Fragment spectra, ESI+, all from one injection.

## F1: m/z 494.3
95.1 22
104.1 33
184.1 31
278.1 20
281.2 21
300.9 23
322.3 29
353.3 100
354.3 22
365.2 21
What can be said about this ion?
Best ion formula, uncertain: C24H49NO7P+. It comes off at 6.6 min.

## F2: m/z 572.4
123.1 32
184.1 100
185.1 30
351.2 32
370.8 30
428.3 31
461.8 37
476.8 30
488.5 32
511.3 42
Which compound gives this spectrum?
Ion formula C30H55NO7P+; adduct and structure open. This scan alone may not settle the call. It comes off at 6.5 min.

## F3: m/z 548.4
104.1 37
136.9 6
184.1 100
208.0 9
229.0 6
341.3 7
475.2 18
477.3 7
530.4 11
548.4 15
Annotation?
A weak lead: LPC 20:2, C28H54NO7P, [M+H]+. It comes off at 6.6 min.

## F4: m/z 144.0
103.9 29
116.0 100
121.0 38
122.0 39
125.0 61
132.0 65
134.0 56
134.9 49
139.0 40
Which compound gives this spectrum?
Reads as inorganic or metal-containing ion. It comes off at 6.6 min.

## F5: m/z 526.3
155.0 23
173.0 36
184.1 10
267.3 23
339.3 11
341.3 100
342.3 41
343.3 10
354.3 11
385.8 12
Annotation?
Best ion formula, uncertain: C24H49NO9P+. It comes off at 6.7 min.

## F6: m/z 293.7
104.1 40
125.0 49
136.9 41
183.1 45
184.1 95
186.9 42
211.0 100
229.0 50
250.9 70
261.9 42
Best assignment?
Reads as inorganic or metal-containing ion. It comes off at 6.6 min.

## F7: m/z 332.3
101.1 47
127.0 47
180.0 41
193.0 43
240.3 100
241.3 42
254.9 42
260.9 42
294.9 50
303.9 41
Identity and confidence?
[M]+ of C23H42N; a weak lead is Benzyl-dimethyl-tetradecylammonium, CCCCCCCCCCCCCC[N+](C)(C)Cc1ccccc1 or something close to it. It comes off at 6.7 min.

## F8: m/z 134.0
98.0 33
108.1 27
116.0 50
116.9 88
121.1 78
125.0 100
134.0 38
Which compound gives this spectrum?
Reads as inorganic or metal-containing ion. It comes off at 6.6 min.

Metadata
Organism: Homo sapiens
Acquired on: maXis
Sample: material: sputum; method: maXis qTOF, positive mode; extract: ethyl acetate then methanol; clinical group: cystic fibrosis
Study: 4y longitudinal
MassIVE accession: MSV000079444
